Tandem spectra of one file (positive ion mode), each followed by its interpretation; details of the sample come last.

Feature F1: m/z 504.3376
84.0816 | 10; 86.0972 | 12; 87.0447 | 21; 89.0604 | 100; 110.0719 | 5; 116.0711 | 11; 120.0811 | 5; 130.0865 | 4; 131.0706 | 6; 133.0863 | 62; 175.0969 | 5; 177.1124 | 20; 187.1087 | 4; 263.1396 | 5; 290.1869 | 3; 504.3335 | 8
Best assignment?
Tentatively OCCOCCOCCOCCOCCCCOCCOCCOCCOCCOCCO or a related isomer (C22H46O11, [M+NH4]+). Class: Organooxygen compounds. Observed at 4.4 min.
Assigned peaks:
504.3335 precursor
177.1124 C8H17O4+
175.0969 C8H15O4+
133.0863 C6H13O3+
131.0706 C6H11O3+
89.0604 C4H9O2+
87.0447 C4H7O2+
Structure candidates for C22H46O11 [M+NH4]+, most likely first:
12% CC(O)COC(C)COCCOCCOCCOCCOCCOCCOCCOCCO (in silico)
4% OCCOCCOCCOCCOCCCCOCCOCCOCCOCCOCCO
3% CC(CO)OCC(C)OCCOCCOCCOCCOCCOCCOCCOCCO (in silico)
81% none of these

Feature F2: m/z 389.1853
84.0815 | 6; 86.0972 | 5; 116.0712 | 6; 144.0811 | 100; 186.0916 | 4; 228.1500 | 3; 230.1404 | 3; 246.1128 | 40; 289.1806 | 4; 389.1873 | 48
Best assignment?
Formula candidates: C16H29N4O5S+ (score 0.08, explains 90%). By mass alone: 144.0811 C10H10N+, 116.0712 C5H10NO2+, 86.0972 C5H12N+, 84.0815 C5H10N+. Observed at 4.4 min.

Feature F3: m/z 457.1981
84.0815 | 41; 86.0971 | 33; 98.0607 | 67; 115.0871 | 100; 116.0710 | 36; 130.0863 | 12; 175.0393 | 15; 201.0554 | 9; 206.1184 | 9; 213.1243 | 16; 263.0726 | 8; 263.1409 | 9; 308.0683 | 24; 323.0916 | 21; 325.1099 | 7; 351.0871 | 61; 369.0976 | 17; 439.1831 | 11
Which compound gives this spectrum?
Tentative composition C24H29N2O7+. Another ion of the same compound would help confirm this. Observed at 4.4 min.
Assigned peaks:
369.0976 C20H17O7+ (loss of C4H12N2)
323.0916 C19H15O5+
308.0683 C18H12O5+•
263.1409 C14H19N2O3+
213.1243 C10H17N2O3+
206.1184 C12H16NO2+
201.0554 C12H9O3+
175.0393 C10H7O3+
130.0863 C6H12NO2+
116.0710 C5H10NO2+
115.0871 C5H11N2O+
98.0607 C5H8NO+
86.0971 C5H12N+
84.0815 C5H10N+

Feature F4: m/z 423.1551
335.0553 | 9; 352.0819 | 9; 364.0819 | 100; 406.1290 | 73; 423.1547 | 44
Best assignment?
Formula candidates: C23H23N2O6+ (score 0.56, explains 85%); C15H27N4O8S+ (score 0.27, explains 89%). Under C23H23N2O6+: assigned ions: 406.1290 C23H20NO6+, 364.0819 C20H14NO6+, 352.0819 C19H14NO6+, 335.0553 C19H11O6+. Precursor loses NH3 to 406.1290, C3H9N to 364.0819. Observed at 4.4 min.

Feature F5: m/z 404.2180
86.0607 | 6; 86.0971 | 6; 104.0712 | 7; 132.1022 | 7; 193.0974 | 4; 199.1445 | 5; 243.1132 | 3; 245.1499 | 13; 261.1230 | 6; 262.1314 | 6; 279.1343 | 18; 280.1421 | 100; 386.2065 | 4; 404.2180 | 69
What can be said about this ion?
Formula candidates: C21H30N3O5+ (score 0.72, explains 100%). If right, neutral C21H29N3O5, [M+H]+. Under C21H30N3O5+: main product ions: 279.1343 C14H19N2O4+, 261.1230 C14H17N2O3+, 245.1499 C11H21N2O4+, 199.1445 C10H19N2O2+, 193.0974 C10H13N2O2+, 132.1022 C6H14NO2+, 104.0712 C4H10NO2+, 86.0971 C5H12N+, 86.0607 C4H8NO+. Observed at 4.4 min.

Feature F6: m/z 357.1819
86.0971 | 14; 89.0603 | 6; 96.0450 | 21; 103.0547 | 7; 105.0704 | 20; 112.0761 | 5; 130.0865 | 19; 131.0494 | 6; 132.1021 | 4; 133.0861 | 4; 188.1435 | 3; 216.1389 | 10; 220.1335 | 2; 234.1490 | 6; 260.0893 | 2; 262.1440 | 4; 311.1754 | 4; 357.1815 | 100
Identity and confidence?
Formula candidates: C20H25N2O4+ (score 0.84, explains 94%). If right, neutral C20H24N2O4, [M+H]+. Under C20H25N2O4+: fragments: 311.1754 C19H23N2O2+, 262.1440 C15H20NO3+, 234.1490 C14H20NO2+, 220.1335 C13H18NO2+, 216.1389 C14H18NO+, 188.1435 C13H18N+, 132.1021 C6H14NO2+, 131.0494 C9H7O+, 130.0865 C6H12NO2+, 112.0761 C6H10NO+, 105.0704 C8H9+, 103.0547 C8H7+, 96.0450 C5H6NO+, 86.0971 C5H12N+. Observed at 4.4 min.

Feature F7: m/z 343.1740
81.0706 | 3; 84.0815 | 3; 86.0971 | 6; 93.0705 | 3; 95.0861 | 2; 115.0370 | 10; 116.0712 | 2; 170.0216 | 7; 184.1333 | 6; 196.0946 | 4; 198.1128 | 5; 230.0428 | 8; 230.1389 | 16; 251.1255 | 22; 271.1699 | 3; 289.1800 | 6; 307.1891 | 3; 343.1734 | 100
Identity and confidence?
By mass alone: 116.0712 C5H10NO2+, 95.0861 C7H11+, 93.0705 C7H9+, 86.0971 C5H12N+, 84.0815 C5H10N+, 81.0706 C6H9+. Commonly read as 86.0971 (leucine or isoleucine immonium), though other structures fit. Observed at 4.4 min.

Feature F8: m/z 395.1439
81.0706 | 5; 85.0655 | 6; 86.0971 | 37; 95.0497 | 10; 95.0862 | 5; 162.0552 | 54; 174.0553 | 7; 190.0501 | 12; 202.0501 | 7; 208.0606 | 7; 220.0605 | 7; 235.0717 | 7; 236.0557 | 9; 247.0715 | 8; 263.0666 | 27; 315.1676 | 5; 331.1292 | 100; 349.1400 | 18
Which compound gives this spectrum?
Formula candidates: C18H23N2O8+ (score 0.57, explains 97%); C19H24FN2O4S+ (score 0.35, explains 97%). If right, neutral C18H22N2O8, [M+H]+. Under C18H23N2O8+: fragments: 349.1400 C17H21N2O6+, 331.1292 C17H19N2O5+, 263.0666 C12H11N2O5+, 247.0715 C12H11N2O4+, 236.0557 C11H10NO5+, 235.0717 C11H11N2O4+, 220.0605 C11H10NO4+, 208.0606 C10H10NO4+, 202.0501 C11H8NO3+, 190.0501 C10H8NO3+, 174.0553 C10H8NO2+, 162.0552 C9H8NO2+, 95.0862 C7H11+, 95.0497 C6H7O+, 86.0971 C5H12N+, 85.0655 C5H9O+, 81.0706 C6H9+. Precursor loses CH2O2 to 349.1400, CH2O2 + H2O to 331.1292. Observed at 4.4 min.

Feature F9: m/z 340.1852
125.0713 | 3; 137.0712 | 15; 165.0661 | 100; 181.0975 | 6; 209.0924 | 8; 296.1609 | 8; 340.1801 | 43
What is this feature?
Tentative composition C16H26N3O5+. Another ion of the same compound would help confirm this. Observed at 4.4 min.
Assigned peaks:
296.1609 C14H22N3O4+ (loss of C2H4O)
209.0924 C10H13N2O3+
181.0975 C9H13N2O2+
165.0661 C8H9N2O2+
137.0712 C7H9N2O+

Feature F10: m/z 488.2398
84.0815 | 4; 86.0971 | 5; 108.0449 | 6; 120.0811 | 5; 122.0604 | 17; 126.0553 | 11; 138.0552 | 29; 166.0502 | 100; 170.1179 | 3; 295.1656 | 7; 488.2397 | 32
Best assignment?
Formula candidates: C25H34N3O7+ (score 0.18, explains 100%). By mass alone: 126.0553 C6H8NO2+, 122.0604 C7H8NO+, 108.0449 C6H6NO+, 86.0971 C5H12N+. Observed at 4.5 min.

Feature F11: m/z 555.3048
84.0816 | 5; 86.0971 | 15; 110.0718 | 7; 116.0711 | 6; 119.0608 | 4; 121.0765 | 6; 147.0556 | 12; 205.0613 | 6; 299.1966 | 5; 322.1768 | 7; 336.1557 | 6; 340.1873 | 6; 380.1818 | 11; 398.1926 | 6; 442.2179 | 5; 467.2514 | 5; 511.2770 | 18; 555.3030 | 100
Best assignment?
Formula candidates: C26H43N4O9+ (score 0.09, explains 100%). By mass alone: 121.0765 C7H9N2+, 119.0608 C7H7N2+, 116.0711 C5H10NO2+, 86.0971 C5H12N+, 84.0816 C5H10N+. Commonly read as 86.0971 (leucine or isoleucine immonium), 84.0816 (lysine or pipecolate immonium), though other structures fit. Observed at 4.5 min.

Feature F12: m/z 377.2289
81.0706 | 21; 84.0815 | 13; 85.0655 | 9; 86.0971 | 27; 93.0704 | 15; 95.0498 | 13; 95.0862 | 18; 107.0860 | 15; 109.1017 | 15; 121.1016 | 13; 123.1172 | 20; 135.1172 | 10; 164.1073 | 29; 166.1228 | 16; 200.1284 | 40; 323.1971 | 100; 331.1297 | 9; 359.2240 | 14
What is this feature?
Likely formula C17H32N2O7 ([M+H]+, ion C17H33N2O7+). This scan alone may not settle the call. Observed at 4.5 min.
Assigned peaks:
323.1971 C17H27N2O4+ (loss of 3 H2O)
200.1284 C10H18NO3+
166.1228 C10H16NO+
164.1073 C10H14NO+
135.1172 C10H15+
123.1172 C9H15+
121.1016 C9H13+
109.1017 C8H13+
107.0860 C8H11+
95.0862 C7H11+
95.0498 C6H7O+
93.0704 C7H9+
86.0971 C5H12N+
85.0655 C5H9O+
84.0815 C5H10N+
81.0706 C6H9+

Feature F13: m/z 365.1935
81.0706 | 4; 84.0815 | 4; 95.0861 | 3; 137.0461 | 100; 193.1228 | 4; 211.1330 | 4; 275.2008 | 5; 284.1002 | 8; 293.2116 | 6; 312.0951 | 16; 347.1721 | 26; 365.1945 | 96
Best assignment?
Tentative composition C18H30NaO6+. Another ion of the same compound would help confirm this. Much of the strong signal is not assigned to this ion. Observed at 4.5 min.

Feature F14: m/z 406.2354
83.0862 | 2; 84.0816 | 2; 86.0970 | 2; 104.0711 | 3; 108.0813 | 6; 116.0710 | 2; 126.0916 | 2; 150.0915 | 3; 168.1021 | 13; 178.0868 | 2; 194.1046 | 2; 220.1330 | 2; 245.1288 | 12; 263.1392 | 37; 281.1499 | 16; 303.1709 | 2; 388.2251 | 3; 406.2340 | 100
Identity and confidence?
Formula candidates: C21H32N3O5+ (score 0.34, explains 97%). By mass alone: 108.0813 C7H10N+, 104.0711 C4H10NO2+, 86.0970 C5H12N+, 84.0816 C5H10N+. Observed at 4.5 min.

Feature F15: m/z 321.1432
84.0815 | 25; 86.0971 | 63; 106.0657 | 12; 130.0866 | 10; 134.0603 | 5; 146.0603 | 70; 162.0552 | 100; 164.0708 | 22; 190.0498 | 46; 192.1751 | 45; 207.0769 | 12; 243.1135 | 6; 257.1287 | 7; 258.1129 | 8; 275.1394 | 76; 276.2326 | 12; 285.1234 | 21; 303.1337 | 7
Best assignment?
Tentative composition C16H21N2O5+. This scan alone may not settle the call. Observed at 4.5 min.
Assigned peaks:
303.1337 C16H19N2O4+ (loss of H2O)
285.1234 C16H17N2O3+ (loss of 2 H2O)
275.1394 C15H19N2O3+ (loss of CH2O2)
258.1129 C15H16NO3+ (loss of CH5NO2)
257.1287 C15H17N2O2+ (loss of CH2O2 + H2O)
243.1135 C14H15N2O2+ (loss of C2H6O3)
207.0769 C10H11N2O3+
190.0498 C10H8NO3+
164.0708 C9H10NO2+
162.0552 C9H8NO2+
146.0603 C9H8NO+
134.0603 C8H8NO+
130.0866 C6H12NO2+
106.0657 C7H8N+
86.0971 C5H12N+
84.0815 C5H10N+

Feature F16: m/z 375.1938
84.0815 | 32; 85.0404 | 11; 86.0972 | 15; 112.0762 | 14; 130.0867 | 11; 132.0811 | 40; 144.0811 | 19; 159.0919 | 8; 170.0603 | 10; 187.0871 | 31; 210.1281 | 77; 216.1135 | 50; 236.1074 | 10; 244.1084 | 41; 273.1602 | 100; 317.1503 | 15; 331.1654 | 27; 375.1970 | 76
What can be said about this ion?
By mass alone: 159.0919 C10H11N2+, 144.0811 C10H10N+, 132.0811 C9H10N+, 130.0867 C6H12NO2+, 112.0762 C6H10NO+, 86.0972 C5H12N+, 85.0404 C3H5N2O+, 84.0815 C5H10N+. Commonly read as 84.0815 (lysine or pipecolate immonium), though other structures fit. Observed at 4.5 min.

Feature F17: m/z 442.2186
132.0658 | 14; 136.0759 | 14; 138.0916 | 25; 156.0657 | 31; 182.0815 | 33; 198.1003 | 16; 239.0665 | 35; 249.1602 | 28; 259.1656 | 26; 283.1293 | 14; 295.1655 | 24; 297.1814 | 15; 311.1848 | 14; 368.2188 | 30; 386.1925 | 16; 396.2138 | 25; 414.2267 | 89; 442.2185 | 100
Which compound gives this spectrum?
Formula candidates: C20H32N3O8+ (score 0.85, explains 100%). If right, neutral C20H31N3O8, [M+H]+. Under C20H32N3O8+: peaks explained: 414.2267 C19H32N3O7+, 396.2138 C19H30N3O6+, 386.1925 C17H28N3O7+, 368.2188 C18H30N3O5+, 297.1814 C15H25N2O4+, 295.1655 C15H23N2O4+, 283.1293 C13H19N2O5+, 259.1656 C12H23N2O4+, 249.1602 C14H21N2O2+, 239.0665 C10H11N2O5+, 182.0815 C9H12NO3+, 156.0657 C7H10NO3+, 138.0916 C8H12NO+, 136.0759 C8H10NO+, 132.0658 C5H10NO3+. Precursor loses CH2O2 to 396.2138, C2H2O3 to 368.2188. Observed at 4.5 min.

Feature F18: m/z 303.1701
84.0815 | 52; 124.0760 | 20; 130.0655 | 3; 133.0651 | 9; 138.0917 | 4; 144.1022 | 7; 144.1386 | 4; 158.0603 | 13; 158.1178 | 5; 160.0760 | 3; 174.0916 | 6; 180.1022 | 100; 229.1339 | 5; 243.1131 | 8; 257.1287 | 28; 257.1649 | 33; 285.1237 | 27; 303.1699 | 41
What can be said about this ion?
Likely formula C17H22N2O3 ([M+H]+, ion C17H23N2O3+). This scan alone may not settle the call. Observed at 4.5 min.
Assigned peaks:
303.1699 precursor
257.1649 C16H21N2O+ (loss of CH2O2)
257.1287 C15H17N2O2+ (loss of C2H6O)
243.1131 C14H15N2O2+ (loss of C3H8O)
229.1339 C14H17N2O+ (loss of C3H6O2)
180.1022 C10H14NO2+
174.0916 C11H12NO+
158.1178 C8H16NO2+
158.0603 C10H8NO+
144.1022 C7H14NO2+
133.0651 C9H9O+
124.0760 C7H10NO+
84.0815 C5H10N+

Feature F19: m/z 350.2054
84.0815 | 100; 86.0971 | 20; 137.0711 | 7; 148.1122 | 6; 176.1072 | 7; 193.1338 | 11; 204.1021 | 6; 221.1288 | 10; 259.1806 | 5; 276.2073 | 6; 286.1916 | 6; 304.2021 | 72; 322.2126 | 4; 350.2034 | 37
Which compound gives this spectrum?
Tentative composition C18H28N3O4+. Observed at 4.5 min.
Assigned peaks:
304.2021 C17H26N3O2+ (loss of CH2O2)
286.1916 C17H24N3O+ (loss of CH2O2 + H2O)
276.2073 C16H26N3O+ (loss of C2H2O3)
259.1806 C16H23N2O+ (loss of C2H5NO3)
221.1288 C12H17N2O2+
204.1021 C12H14NO2+
193.1338 C11H17N2O+
176.1072 C11H14NO+
148.1122 C10H14N+
137.0711 C7H9N2O+
86.0971 C5H12N+
84.0815 C5H10N+

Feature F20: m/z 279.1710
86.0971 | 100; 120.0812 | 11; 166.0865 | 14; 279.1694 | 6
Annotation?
[M+H]+ of C15H22N2O3; probably H-Leu-Phe-OH, CC(C)CC(N)C(=O)NC(Cc1ccccc1)C(=O)O or a near isomer. Class: Carboxylic acids and derivatives. Observed at 4.5 min.
Assigned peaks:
279.1694 precursor
166.0865 C9H12NO2+
120.0812 C8H10N+
86.0971 C5H12N+
Structure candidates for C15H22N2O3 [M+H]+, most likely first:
26% H-Leu-Phe-OH, CC(C)CC(N)C(=O)NC(Cc1ccccc1)C(=O)O
6% H-Ile-Phe, CCC(C)C(N)C(=O)NC(Cc1ccccc1)C(=O)O
68% none of these

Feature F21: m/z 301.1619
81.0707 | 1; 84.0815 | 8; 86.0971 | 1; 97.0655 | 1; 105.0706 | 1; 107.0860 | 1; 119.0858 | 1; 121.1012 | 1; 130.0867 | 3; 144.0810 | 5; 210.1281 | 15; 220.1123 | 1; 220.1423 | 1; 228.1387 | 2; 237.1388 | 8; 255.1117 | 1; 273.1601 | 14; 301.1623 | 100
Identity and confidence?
By mass alone: 144.0810 C10H10N+, 97.0655 C6H9O+, 86.0971 C5H12N+, 84.0815 C5H10N+. Commonly read as 84.0815 (lysine or pipecolate immonium), though other structures fit. Observed at 4.6 min.

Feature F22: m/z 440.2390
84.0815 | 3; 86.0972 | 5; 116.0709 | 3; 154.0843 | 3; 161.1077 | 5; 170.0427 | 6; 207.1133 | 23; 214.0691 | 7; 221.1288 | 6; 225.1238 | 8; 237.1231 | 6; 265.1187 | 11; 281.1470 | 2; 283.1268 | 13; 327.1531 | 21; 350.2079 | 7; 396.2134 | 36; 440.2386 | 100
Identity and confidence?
By mass alone: 161.1077 C10H13N2+, 116.0709 C5H10NO2+, 86.0972 C5H12N+, 84.0815 C5H10N+. Observed at 4.6 min.

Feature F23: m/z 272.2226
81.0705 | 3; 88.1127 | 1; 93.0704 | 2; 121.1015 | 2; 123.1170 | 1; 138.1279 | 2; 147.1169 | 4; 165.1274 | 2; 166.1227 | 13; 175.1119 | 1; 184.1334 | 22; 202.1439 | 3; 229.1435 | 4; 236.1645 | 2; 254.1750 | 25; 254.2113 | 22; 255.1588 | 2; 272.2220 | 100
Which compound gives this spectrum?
Likely formula C15H29NO3 ([M+H]+, ion C15H30NO3+). Observed at 4.6 min.
Assigned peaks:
272.2220 precursor
254.2113 C15H28NO2+ (loss of H2O)
202.1439 C10H20NO3+ (loss of C5H10)
184.1334 C10H18NO2+ (loss of C5H12O)
147.1169 C11H15+
138.1279 C9H16N+
123.1170 C9H15+
121.1015 C9H13+
93.0704 C7H9+
88.1127 C5H14N+
81.0705 C6H9+
Structure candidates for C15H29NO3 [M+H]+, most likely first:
11% CCC(C)CNC(=O)CCCCCCCCC(=O)O (in silico)
4% CCCCCNC(=O)CCCCCCCCC(=O)O (in silico)
85% none of these

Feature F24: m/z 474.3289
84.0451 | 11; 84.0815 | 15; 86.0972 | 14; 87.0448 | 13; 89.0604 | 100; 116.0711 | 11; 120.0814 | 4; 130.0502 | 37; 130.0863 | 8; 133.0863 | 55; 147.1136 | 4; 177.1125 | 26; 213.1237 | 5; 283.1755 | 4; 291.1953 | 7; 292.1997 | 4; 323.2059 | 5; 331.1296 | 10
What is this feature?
Tentative composition C21H48NO10+. Class: Organooxygen compounds. This scan alone may not settle the call. Observed at 4.6 min.
Assigned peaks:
283.1755 C12H27O7+
177.1125 C8H17O4+
133.0863 C6H13O3+
89.0604 C4H9O2+
87.0448 C4H7O2+

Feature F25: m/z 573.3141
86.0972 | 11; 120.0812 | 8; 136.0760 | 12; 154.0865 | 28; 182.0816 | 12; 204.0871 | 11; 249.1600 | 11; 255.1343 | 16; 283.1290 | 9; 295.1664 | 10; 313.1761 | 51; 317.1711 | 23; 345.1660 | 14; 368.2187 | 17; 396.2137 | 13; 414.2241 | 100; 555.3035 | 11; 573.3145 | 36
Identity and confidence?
Formula candidates: C26H45N4O10+ (score 0.46, explains 100%). Precursor loses H2O to 555.3035. By mass alone: 120.0812 C8H10N+, 86.0972 C5H12N+. Observed at 4.6 min.

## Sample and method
Species: Mus musculus
Instrument: Q Exactive
Preparation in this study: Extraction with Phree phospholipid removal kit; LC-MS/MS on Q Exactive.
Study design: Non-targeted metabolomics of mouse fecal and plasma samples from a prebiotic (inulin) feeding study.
Extract: Phree phospholipid removal kit
Material: feces
Treatment: inulin prebiotic
Study: Plasma and Fecal Samples
